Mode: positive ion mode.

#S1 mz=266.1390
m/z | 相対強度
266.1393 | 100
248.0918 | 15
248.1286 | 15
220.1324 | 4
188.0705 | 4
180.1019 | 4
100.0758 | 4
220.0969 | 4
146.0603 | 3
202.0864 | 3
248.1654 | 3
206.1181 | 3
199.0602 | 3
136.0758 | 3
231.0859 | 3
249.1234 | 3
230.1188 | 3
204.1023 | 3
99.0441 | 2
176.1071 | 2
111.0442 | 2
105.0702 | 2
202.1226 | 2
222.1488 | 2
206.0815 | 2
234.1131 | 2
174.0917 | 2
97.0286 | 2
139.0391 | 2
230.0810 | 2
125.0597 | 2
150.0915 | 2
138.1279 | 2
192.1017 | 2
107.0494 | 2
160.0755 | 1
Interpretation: Composition C14H20NO4+; not identified further. Confidence 1.00. Retention 91 s.
Fragment ions: 266.1393 C14H20NO4+ (precursor); 248.1286 C14H18NO3+ (loss of H2O); 234.1131 C13H16NO3+ (loss of CH4O); 230.1188 C14H16NO2+ (loss of 2 H2O); 222.1488 C13H20NO2+ (loss of CO2); 220.0969 C12H14NO3+ (loss of C2H6O); 206.1181 C12H16NO2+ (loss of C2H4O2); 206.0815 C11H12NO3+ (loss of C3H8O); 204.1023 C12H14NO2+ (loss of C2H6O2); 202.1226 C13H16NO+ (loss of CH2O2 + H2O); 202.0864 C12H12NO2+ (loss of C2H8O2); 192.1017 C11H14NO2+ (loss of C3H6O2); 188.0705 C11H10NO2+ (loss of C3H10O2); 180.1019 C10H14NO2+ (loss of C4H6O2); 176.1071 C11H14NO+ (loss of C3H6O3); 174.0917 C11H12NO+ (loss of C3H8O3); 160.0755 C10H10NO+; 150.0915 C9H12NO+; 146.0603 C9H8NO+; 139.0391 C7H7O3+; 138.1279 C9H16N+; 136.0758 C8H10NO+; 125.0597 C7H9O2+; 111.0442 C6H7O2+; 107.0494 C7H7O+; 105.0702 C8H9+; 100.0758 C5H10NO+; 99.0441 C5H7O2+; 97.0286 C5H5O2+

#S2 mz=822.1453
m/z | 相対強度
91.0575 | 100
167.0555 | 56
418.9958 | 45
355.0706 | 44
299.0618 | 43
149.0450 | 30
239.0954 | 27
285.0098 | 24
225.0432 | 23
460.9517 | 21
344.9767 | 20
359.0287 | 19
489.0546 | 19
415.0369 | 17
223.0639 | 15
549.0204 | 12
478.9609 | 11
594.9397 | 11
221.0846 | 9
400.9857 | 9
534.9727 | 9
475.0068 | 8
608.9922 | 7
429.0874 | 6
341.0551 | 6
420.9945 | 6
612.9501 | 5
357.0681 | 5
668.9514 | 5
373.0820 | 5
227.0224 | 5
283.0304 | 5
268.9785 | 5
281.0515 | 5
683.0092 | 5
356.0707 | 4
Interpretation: Likely siloxane background ion. A better scan would help confirm this. Confidence 0.93. Retention 782 s.

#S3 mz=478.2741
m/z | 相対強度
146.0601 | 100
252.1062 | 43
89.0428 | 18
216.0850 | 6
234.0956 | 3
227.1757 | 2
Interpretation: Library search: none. Ranked ion formulas (unconfirmed): C25H40N3O4S+ (84% of fragment height). Retention 147 s.

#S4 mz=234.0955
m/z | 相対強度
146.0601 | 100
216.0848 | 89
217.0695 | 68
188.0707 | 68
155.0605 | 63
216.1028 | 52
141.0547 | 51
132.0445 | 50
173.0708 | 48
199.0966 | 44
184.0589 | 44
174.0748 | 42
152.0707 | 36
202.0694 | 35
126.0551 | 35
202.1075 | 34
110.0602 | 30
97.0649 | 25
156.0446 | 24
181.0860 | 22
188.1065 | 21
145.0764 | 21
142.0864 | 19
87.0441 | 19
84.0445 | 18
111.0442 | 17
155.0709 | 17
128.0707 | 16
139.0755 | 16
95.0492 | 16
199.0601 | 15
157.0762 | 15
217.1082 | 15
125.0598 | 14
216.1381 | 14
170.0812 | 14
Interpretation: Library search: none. Formula: undetermined. Precursor loses NH3 to 217.0695, H2O to 216.0848, CH4O to 202.0694, C2H4O2 to 174.0748. By mass alone: 170.0812 C8H12NO3+, 157.0762 C10H9N2+, 142.0864 C7H12NO2+, 141.0547 C7H9O3+, 128.0707 C6H10NO2+, 126.0551 C6H8NO2+, 125.0598 C7H9O2+, 111.0442 C6H7O2+, 110.0602 C6H8NO+, 97.0649 C6H9O+, 95.0492 C6H7O+, 87.0441 C4H7O2+, 84.0445 C4H6NO+. Retention 144 s.

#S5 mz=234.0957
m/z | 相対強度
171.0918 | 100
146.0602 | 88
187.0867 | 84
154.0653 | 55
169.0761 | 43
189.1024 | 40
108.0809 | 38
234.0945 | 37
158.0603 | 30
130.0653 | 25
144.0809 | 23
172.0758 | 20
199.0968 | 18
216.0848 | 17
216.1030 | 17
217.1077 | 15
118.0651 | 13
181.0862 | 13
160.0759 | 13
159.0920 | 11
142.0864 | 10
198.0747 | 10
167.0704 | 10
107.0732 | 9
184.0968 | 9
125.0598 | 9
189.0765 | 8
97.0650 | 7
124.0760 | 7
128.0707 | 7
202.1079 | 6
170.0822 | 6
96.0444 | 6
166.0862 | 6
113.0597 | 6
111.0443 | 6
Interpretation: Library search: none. Formula: undetermined. Precursor loses H2O to 216.0848. By mass alone: 144.0809 C10H10N+, 142.0864 C7H12NO2+, 130.0653 C9H8N+, 128.0707 C6H10NO2+, 125.0598 C7H9O2+, 124.0760 C7H10NO+, 118.0651 C8H8N+, 113.0597 C6H9O2+, 111.0443 C6H7O2+, 108.0809 C7H10N+, 97.0650 C6H9O+, 96.0444 C5H6NO+. Retention 65 s.

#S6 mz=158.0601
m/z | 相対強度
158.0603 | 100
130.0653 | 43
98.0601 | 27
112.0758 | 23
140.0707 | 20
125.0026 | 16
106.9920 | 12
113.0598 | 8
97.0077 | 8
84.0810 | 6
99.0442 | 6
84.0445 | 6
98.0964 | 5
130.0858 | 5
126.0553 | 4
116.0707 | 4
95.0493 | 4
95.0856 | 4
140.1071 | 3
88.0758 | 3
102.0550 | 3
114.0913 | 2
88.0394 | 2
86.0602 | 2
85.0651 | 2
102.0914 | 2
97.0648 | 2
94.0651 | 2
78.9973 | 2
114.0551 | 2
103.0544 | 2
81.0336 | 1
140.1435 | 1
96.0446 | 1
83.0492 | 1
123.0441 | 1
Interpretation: Tentative composition C10H8NO+. Retention 115 s.

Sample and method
Source given for the study: environmental samples
Mass spectrometer: Q Exactive
Study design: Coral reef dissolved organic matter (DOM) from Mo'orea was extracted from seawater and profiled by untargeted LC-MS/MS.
Material: seawater DOM (PPL extract)
Method: Q Exactive LC-MS/MS, PPL extract
Setting: coral reef, Mo'orea
Data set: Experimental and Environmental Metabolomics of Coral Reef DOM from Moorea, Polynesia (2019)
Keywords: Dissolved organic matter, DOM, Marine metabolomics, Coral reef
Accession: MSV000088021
